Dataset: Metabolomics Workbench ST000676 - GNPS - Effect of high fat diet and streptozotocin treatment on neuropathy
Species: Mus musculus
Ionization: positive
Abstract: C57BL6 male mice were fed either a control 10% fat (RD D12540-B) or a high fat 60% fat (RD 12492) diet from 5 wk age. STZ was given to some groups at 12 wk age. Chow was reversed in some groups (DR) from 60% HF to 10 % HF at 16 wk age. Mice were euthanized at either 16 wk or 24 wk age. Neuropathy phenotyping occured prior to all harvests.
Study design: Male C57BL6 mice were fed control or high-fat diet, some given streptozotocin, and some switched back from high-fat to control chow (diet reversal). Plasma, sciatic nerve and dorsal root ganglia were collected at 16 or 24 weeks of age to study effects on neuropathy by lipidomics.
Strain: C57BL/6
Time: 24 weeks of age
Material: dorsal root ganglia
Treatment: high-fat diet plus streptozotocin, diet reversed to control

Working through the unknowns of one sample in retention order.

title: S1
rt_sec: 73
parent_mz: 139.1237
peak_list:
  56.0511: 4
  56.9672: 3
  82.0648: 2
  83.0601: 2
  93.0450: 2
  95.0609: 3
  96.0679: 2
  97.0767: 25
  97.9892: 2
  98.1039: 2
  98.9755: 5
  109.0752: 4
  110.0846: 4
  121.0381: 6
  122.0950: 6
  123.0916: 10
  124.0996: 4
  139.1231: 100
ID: Best ion formula, uncertain: C8H15N2+. Estimated probability 0.54.
Annotated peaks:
  82.0648 C5H8N+ (loss of C3H7N)
  83.0601 C4H7N2+ (loss of C4H8)
  95.0609 C5H7N2+ (loss of C3H8)
  97.0767 C5H9N2+ (loss of C3H6)
  109.0752 C6H9N2+ (loss of C2H6)
  123.0916 C7H11N2+ (loss of CH4)
  139.1231 precursor

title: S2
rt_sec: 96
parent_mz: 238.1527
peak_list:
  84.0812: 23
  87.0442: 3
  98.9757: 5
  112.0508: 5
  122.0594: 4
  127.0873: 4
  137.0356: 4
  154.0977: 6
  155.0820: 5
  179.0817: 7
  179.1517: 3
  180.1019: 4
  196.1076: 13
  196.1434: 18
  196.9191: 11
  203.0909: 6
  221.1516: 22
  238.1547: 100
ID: Low-mass fragments fit 127.0873 C6H11N2O+, 87.0442 C4H7O2+, 84.0812 C5H10N+. Commonly read as 84.0812 (lysine or pipecolate immonium), though other structures fit.

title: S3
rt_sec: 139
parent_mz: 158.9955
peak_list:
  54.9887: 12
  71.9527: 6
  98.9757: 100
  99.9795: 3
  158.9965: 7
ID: Likely inorganic or metal-containing ion. Estimated probability 0.80.

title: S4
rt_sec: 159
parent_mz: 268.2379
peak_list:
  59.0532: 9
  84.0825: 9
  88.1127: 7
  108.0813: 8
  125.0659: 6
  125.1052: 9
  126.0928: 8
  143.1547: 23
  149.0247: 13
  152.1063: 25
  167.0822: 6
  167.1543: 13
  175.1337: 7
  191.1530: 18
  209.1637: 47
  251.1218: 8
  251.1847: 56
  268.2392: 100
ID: Neutral losses: C3H9N to 209.1637. Low-mass fragments fit 167.1543 C10H19N2+, 143.1547 C8H19N2+, 108.0813 C7H10N+, 88.1127 C5H14N+.

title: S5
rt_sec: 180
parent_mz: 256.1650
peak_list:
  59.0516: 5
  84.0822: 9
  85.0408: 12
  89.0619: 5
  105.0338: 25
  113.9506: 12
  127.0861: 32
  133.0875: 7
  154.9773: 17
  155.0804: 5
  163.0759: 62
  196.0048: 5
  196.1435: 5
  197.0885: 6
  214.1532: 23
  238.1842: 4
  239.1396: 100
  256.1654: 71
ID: Best ion formula, uncertain: C12H22N3O3+. Estimated probability 0.87.
Annotated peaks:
  105.0338 C7H5O+
  127.0861 C6H11N2O+
  155.0804 C7H11N2O2+
  163.0759 C10H11O2+ (loss of C2H11N3O)
  196.1435 C10H18N3O+ (loss of C2H4O2)
  239.1396 C12H19N2O3+ (loss of NH3)
  256.1654 precursor

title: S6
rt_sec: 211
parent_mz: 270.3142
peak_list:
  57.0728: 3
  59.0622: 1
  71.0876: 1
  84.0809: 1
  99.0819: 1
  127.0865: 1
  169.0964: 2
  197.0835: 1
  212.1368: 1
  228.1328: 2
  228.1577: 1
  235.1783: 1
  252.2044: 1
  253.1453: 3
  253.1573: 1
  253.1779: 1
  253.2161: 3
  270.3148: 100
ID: Unknown.

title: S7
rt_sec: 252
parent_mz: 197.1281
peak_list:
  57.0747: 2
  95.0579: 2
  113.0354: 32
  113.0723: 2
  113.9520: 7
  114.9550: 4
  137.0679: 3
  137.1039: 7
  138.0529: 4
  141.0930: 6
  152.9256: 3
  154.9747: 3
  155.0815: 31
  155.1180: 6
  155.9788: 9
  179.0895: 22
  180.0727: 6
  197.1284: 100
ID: Best ion formula, uncertain: C10H17N2O2+.

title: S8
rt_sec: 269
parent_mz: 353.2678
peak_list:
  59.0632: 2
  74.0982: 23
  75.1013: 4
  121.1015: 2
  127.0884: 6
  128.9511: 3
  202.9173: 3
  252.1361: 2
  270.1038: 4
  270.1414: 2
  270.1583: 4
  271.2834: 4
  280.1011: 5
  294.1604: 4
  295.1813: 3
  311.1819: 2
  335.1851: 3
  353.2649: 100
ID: Low-mass fragments fit 121.1015 C9H13+.

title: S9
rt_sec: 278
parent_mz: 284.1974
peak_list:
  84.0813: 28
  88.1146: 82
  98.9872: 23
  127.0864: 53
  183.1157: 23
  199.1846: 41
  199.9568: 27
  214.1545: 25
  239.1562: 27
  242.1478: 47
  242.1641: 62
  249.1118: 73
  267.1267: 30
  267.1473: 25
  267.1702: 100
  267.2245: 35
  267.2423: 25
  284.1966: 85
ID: Neutral losses: NH3 to 267.1702. Low-mass fragments fit 84.0813 C5H10N+. Commonly read as 84.0813 (lysine or pipecolate immonium), though other structures fit.

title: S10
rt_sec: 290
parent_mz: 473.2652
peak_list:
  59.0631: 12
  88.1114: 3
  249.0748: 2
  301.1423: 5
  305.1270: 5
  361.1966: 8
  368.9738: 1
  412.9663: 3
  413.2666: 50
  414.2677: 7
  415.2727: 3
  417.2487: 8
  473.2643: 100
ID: Low-mass fragments fit 88.1114 C5H14N+. Ranked ion formulas (unconfirmed): C26H37N2O6+, score 0.15.

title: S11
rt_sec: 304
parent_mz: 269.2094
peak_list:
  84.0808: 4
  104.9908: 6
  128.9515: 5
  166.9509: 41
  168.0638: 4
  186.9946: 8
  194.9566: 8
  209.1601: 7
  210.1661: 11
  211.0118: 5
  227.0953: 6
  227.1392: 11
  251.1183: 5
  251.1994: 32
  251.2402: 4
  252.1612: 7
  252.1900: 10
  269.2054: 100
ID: Neutral losses: H2O to 251.1994.

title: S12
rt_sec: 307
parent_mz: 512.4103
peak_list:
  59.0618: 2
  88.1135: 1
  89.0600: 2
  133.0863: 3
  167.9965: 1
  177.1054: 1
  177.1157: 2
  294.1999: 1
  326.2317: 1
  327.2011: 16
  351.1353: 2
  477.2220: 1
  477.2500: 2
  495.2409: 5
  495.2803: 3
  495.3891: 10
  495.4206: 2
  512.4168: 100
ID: Low-mass fragments fit 133.0863 C6H13O3+, 89.0600 C4H9O2+. Commonly read as 133.0863 (polyethylene glycol unit), though other structures fit.

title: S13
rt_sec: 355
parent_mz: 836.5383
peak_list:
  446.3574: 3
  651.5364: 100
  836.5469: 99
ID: Best ion formula, uncertain: C46H79NO10P+. This scan alone may not settle the call. Estimated probability 0.70.

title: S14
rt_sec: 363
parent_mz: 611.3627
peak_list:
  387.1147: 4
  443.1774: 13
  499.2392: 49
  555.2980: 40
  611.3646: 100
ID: Best ion formula, uncertain: C40H52O3P+. Class: Benzene and substituted derivatives. Estimated probability 0.66.
Annotated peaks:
  387.1147 C24H20O3P+
  443.1774 C28H28O3P+
  499.2392 C32H36O3P+
  611.3646 precursor
Possible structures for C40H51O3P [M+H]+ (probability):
  CC(C)(C)c1ccc(OP(Oc2ccc(-c3ccccc3)cc2)Oc2ccc(C(C)(C)C)cc2C(C)(C)C)c(C(C)(C)C)c1 (in silico) 10%
  something else 90%

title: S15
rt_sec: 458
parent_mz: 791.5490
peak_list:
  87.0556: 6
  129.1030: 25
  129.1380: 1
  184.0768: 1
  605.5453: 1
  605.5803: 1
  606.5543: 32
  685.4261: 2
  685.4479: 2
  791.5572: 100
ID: Low-mass fragments fit 129.1030 C6H13N2O+, 87.0556 C3H7N2O+.

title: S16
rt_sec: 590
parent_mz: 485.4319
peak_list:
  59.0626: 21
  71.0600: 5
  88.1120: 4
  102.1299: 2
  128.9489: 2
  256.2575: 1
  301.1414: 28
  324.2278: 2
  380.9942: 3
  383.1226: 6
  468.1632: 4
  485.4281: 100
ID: Low-mass fragments fit 88.1120 C5H14N+, 71.0600 C3H7N2+.
